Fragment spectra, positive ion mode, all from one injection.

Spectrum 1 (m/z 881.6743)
[96.0808, 4] [C6H10N+] [104.1072, 10] [C5H14NO+] [166.0634, 11] [C5H13NO3P+] [184.0740, 52] [C5H15NO4P+] [185.0777, 2] [220.0742, 8] [C8H15NO4P+] [279.1476, 100] [C11H24N2O4P+] [280.1508, 5] [603.5374, 1] [640.6028, 1] [764.5959, 1] [786.6044, 1]
Assignment: Likely formula C50H90NO8P ([M+NH4]+, ion C50H94N2O8P+). This scan alone may not settle the call. It comes off at 23.8 min.

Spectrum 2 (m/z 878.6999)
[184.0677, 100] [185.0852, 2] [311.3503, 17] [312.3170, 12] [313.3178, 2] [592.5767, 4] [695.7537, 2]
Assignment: Tentative composition C52H97NO7P+. Some main peaks are unassigned, so the spectrum may be mixed. It comes off at 23.8 min.

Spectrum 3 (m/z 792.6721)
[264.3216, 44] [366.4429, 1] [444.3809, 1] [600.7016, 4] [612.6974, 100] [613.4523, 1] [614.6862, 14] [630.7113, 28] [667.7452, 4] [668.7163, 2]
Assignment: Composition C48H90NO7+; not identified further. This scan alone may not settle the call. Some main peaks are unassigned, so the spectrum may be mixed. It comes off at 23.5 min.

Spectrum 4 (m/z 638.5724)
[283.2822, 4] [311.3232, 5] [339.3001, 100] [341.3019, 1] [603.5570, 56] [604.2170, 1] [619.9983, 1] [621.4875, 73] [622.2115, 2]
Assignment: Tentative composition C39H76NO5+. Some main peaks are unassigned, so the spectrum may be mixed. It comes off at 23.3 min.

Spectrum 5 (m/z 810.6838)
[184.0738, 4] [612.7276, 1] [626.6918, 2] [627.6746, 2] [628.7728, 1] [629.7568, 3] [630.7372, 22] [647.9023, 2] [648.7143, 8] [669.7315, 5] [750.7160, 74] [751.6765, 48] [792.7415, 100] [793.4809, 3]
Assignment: Tentative composition C48H92NO8+. This scan alone may not settle the call. Some main peaks are unassigned, so the spectrum may be mixed. It comes off at 23.5 min.

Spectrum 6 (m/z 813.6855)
[184.0393, 100] [C11H6NO2+] [753.7250, 11] [754.7328, 4] [795.7861, 23]
Assignment: A weak lead: SM 42:2;O2, C47H93N2O6P, [M+H]+. It comes off at 23.5 min.

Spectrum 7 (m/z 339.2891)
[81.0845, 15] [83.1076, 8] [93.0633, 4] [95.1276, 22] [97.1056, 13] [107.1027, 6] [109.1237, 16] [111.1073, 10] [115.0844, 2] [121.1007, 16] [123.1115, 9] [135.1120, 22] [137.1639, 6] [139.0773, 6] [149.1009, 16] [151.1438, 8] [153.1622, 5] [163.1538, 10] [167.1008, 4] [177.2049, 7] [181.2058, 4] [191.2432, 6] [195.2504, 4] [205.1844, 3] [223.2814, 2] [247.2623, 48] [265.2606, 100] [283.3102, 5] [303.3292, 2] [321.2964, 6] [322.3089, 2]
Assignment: Composition C21H39O3+; not identified further. This scan alone may not settle the call. It comes off at 23.4 min.

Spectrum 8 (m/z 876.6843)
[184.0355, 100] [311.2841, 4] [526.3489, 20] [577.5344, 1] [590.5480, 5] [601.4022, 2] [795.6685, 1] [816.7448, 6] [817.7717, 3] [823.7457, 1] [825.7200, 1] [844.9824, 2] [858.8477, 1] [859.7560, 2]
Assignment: Tentative composition C52H95NO7P+. This scan alone may not settle the call. It comes off at 23.7 min.

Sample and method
Mass spectrometer: LTQ Velos ETD
This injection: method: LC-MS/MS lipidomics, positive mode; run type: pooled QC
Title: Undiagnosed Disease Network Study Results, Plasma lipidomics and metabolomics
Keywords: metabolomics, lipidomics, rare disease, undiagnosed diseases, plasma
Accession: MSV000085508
